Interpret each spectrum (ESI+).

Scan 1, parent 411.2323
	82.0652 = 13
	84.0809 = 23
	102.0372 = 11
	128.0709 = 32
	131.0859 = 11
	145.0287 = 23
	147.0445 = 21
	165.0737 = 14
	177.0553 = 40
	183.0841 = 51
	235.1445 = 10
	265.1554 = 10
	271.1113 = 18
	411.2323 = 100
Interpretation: Candidate ion formulas, none certain: C21H35N2O4S+ (100% of fragment height). The first would be C21H34N2O4S as [M+H]+. Assuming C21H35N2O4S+: fragment formulas: 183.0841 C10H15OS+, 177.0553 C10H9O3+, 145.0287 C9H5O2+, 128.0709 C6H10NO2+. Retention 293 s.

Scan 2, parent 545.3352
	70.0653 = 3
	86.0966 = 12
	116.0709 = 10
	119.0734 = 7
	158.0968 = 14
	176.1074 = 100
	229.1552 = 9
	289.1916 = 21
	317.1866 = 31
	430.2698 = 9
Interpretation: Main product ions: 317.1866 C18H25N2O3+, 289.1916 C17H25N2O2+, 176.1074 C11H14NO+, 158.0968 C11H12N+. C29H45N4O6+; most likely C29H44N4O6 as [M+H]+. No structure assigned. Confidence 0.77. Retention 296 s.

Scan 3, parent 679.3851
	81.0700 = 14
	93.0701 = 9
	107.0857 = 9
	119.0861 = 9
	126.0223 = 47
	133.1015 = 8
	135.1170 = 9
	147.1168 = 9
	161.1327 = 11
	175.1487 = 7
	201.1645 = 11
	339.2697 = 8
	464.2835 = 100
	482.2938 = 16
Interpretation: C32H59N2O11S+; most likely C32H55NO11S as [M+NH4]+. No structure assigned. Retention 294 s.

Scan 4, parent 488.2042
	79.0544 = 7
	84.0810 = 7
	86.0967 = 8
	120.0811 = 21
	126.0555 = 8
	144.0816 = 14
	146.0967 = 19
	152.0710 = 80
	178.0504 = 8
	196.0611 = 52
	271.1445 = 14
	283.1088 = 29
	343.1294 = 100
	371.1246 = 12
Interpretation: Main product ions: 343.1294 C18H19N2O5+, 196.0611 C9H10NO4+, 152.0710 C8H10NO2+. C24H30N3O8+; most likely C24H29N3O8 as [M+H]+. No structure assigned. Class: Carboxylic acids and derivatives. Confidence 0.89. Retention 304 s.

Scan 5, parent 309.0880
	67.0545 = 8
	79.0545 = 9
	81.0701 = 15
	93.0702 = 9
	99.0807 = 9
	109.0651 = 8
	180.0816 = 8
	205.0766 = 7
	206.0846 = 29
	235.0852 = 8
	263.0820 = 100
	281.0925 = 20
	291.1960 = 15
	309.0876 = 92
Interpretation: Mass differences fit CO to 281.0925, CH2O2 to 263.0820. Fragment formulas: 281.0925 C16H13N2O3+, 263.0820 C16H11N2O2+, 205.0766 C14H9N2+, 180.0816 C13H10N+, 79.0545 C6H7+, 67.0545 C5H7+. Likely Flazin, O=C(O)c1cc2c([nH]c3ccccc32)c(-c2ccc(CO)o2)n1 (C17H12N2O4, [M+H]+). Class: Harmala alkaloids. Confidence 0.71. Retention 292 s.
Ranked candidates for C17H12N2O4 [M+H]+: Flazin, O=C(O)c1cc2c([nH]c3ccccc32)c(-c2ccc(CO)o2)n1 (71%) | not listed (29%)

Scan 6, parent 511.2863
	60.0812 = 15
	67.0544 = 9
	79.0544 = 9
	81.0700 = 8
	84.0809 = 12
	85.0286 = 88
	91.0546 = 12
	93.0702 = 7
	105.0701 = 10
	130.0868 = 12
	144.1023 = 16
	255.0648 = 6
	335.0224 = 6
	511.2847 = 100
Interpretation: Low-mass fragments fit 144.1023 C7H14NO2+, 130.0868 C6H12NO2+, 105.0701 C8H9+, 91.0546 C7H7+, 85.0286 C4H5O2+, 84.0809 C5H10N+, 79.0544 C6H7+, 60.0812 C3H10N+. Candidate ion formulas, none certain: C26H43N2O6S+ (96% of fragment height). Retention 300 s.

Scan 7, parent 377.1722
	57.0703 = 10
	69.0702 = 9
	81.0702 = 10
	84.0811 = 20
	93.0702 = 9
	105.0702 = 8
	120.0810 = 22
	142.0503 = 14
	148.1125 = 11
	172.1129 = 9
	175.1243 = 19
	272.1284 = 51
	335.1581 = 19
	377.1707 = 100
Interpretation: Candidate ion formulas, none certain: C19H25N2O6+ (87% of fragment height). The first would be C19H24N2O6 as [M+H]+. Assuming C19H25N2O6+: fragments: 272.1284 C16H18NO3+, 120.0810 C8H10N+, 84.0811 C5H10N+. Retention 300 s.

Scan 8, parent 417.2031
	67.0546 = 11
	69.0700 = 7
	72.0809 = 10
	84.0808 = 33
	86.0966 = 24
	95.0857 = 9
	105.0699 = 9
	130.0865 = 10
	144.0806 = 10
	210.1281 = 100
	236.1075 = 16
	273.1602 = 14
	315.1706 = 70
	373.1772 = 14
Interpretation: Fragment formulas: 315.1706 C18H23N2O3+, 210.1281 C15H16N+, 86.0966 C5H12N+, 84.0808 C5H10N+. Best ion formula, uncertain: C22H29N2O6+. Confidence 0.75. Retention 299 s.

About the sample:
Organism: Mus musculus
Mass spectrometer: Q Exactive
Sample: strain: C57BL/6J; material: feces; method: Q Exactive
Data set: Hyperglycemic Gut Antibiotic Resilience
Tags: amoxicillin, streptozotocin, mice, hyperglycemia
